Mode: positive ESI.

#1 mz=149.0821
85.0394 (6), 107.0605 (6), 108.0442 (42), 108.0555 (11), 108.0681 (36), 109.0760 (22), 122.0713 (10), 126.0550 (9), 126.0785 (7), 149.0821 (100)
C7H9N4+; most likely C7H8N4 as [M+H]+. No structure assigned. (p = 0.81). RT = 13.6 min.
Fragment ions: m/z 107.0605 C6H7N2+ (CH2N2 lost); m/z 108.0555 C5H6N3+ (C2H3N lost); m/z 108.0681 C6H8N2+•; m/z 109.0760 C6H9N2+ (CN2 lost); m/z 122.0713 C6H8N3+ (HCN lost); m/z 149.0821 precursor
Ranked candidates for C7H8N4 [M+H]+: 5,7-Dimethyl-[1,2,4]triazolo[4,3-a]pyrimidine, Cc1cc(C)n2cnnc2n1 0.08; 6-methyl-7,8-dihydropteridine, CC1=Nc2cncnc2NC1 0.03; not listed 0.89

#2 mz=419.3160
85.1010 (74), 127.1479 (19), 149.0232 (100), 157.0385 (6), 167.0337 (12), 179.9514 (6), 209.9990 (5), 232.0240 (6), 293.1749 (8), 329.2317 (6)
C26H43O4+; most likely C26H42O4 as [M+H]+. No structure assigned. (p = 0.96). RT = 13.3 min.
Fragment ions: m/z 85.1010 C6H13+; m/z 127.1479 C9H19+; m/z 149.0232 C8H5O3+; m/z 167.0337 C8H7O4+; m/z 293.1749 C17H25O4+
Ranked candidates for C26H42O4 [M+H]+: Diisononyl phthalate, CC(C)CCCCCCOC(=O)c1ccccc1C(=O)OCCCCCCC(C)C 0.30; Bis(3,5,5-trimethylhexyl) phthalate, CC(CCOC(=O)c1ccccc1C(=O)OCCC(C)CC(C)(C)C)CC(C)(C)C 0.06; Dinonyl phthalate, CCCCCCCCCOC(=O)c1ccccc1C(=O)OCCCCCCCCC 0.05; not listed 0.59

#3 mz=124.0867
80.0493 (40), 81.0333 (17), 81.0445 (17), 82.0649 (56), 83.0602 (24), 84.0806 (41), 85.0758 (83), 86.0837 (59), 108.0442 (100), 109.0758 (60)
Ion formula C6H10N3+; adduct and structure open. (p = 0.91). RT = 13.3 min.
Fragment ions: m/z 80.0493 C5H6N+ (CH4N2 lost); m/z 81.0445 C4H5N2+ (C2H5N lost); m/z 82.0649 C5H8N+ (CH2N2 lost); m/z 83.0602 C4H7N2+ (C2H3N lost); m/z 84.0806 C5H10N+ (CN2 lost); m/z 85.0758 C4H9N2+ (C2HN lost)

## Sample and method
MS platform: Orbitrap Fusion
Material: globomycin standard
Run type: standard
Method: positive mode, Orbitrap Fusion
Study: Globomycin standard mass spectrums positive and negative mode MS and MS/MS
